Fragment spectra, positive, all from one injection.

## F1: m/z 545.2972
70.066=1.00 C4H8N+
263.139=0.40 C14H19N2O3+
72.081=0.30 C4H10N+
55.055=0.02
156.102=0.01
166.086=0.01
217.133=0.01
Call: Best ion formula, uncertain: C28H41N4O7+. tR 4.3 min.

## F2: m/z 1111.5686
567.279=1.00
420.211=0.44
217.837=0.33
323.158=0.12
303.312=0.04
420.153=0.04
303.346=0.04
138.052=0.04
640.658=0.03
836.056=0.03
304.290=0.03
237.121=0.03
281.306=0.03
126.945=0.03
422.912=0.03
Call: Best ion formula, uncertain: C56H80N8NaO14+. This ion alone may not settle the call. Some main peaks are unassigned, so the spectrum may be mixed. tR 4.3 min.

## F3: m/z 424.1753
334.143=1.00 C21H20NO3+ (loss of C3H6O3)
219.010=0.35
288.138=0.25 C20H18NO+ (loss of C4H8O5)
194.118=0.20 C11H16NO2+
406.165=0.13 C24H24NO5+ (loss of H2O)
424.173=0.12 precursor
346.146=0.11
237.161=0.08
186.091=0.07 C12H12NO+
86.097=0.07 C5H12N+
265.155=0.07
197.082=0.07 C10H13O4+
131.049=0.06 C9H7O+
376.154=0.06 C23H22NO4+ (loss of CH4O2)
303.317=0.05
136.112=0.05 C9H14N+
406.252=0.05
91.054=0.05 C7H7+
Call: Best ion formula, uncertain: C24H26NO6+. tR 4.3 min.

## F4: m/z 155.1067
67.055=1.00 C5H7+ (loss of C4H8O2)
109.102=0.33 C8H13+ (loss of CH2O2)
81.070=0.16 C6H9+ (loss of C3H6O2)
55.055=0.15 C4H7+ (loss of C5H8O2)
111.081=0.10 C7H11O+ (loss of C2H4O)
95.086=0.06 C7H11+ (loss of C2H4O2)
83.086=0.06 C6H11+ (loss of C3H4O2)
91.055=0.06 C7H7+ (loss of C2H8O2)
71.050=0.06 C4H7O+ (loss of C5H8O)
155.107=0.06 precursor
55.935=0.05
137.096=0.04 C9H13O+ (loss of H2O)
59.050=0.04
57.034=0.04
93.070=0.04
119.086=0.03
57.070=0.03
69.071=0.03
Call: Likely formula C9H14O2 ([M+H]+, ion C9H15O2+). tR 4.3 min.

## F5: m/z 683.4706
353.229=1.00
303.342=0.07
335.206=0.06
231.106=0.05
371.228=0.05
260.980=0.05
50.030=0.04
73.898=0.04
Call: Best ion formula, uncertain: C36H68NaO10+. tR 4.3 min.

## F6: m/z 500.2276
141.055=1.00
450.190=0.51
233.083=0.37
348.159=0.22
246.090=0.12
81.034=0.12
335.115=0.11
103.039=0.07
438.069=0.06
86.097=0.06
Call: Fragments with one fitting formula: 141.055 C7H9O3+, 103.039 C4H7O3+, 81.034 C5H5O+. tR 4.3 min.

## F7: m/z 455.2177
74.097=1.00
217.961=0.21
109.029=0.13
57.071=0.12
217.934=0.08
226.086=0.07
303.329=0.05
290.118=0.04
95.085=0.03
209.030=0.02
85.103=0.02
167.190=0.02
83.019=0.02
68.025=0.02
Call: Fragments with one fitting formula: 109.029 C6H5O2+, 74.097 C4H12N+. tR 4.4 min.

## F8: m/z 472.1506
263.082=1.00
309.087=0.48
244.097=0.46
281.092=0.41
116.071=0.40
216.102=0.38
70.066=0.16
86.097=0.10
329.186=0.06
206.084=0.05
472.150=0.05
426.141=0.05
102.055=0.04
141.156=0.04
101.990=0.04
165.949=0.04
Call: Formula candidates: C26H22N3O6+ 0.79. The first would be C26H21N3O6 as [M+H]+. Assuming C26H22N3O6+: main product ions: 309.087 C17H13N2O4+, 281.092 C16H13N2O3+, 263.082 C16H11N2O2+, 244.097 C14H14NO3+, 216.102 C13H14NO2+, 116.071 C5H10NO2+, 102.055 C4H8NO2+, 70.066 C4H8N+. tR 4.4 min.

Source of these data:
The study covers: Botrytis cinerea, Bacillus subtilis
Acquired on: Q Exactive HF
Preparation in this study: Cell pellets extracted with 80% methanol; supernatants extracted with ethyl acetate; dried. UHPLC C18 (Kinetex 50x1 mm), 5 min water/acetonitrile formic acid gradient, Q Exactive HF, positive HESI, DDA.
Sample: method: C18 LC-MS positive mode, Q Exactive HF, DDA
Dataset: Botrytis-Bacillus - Interaction
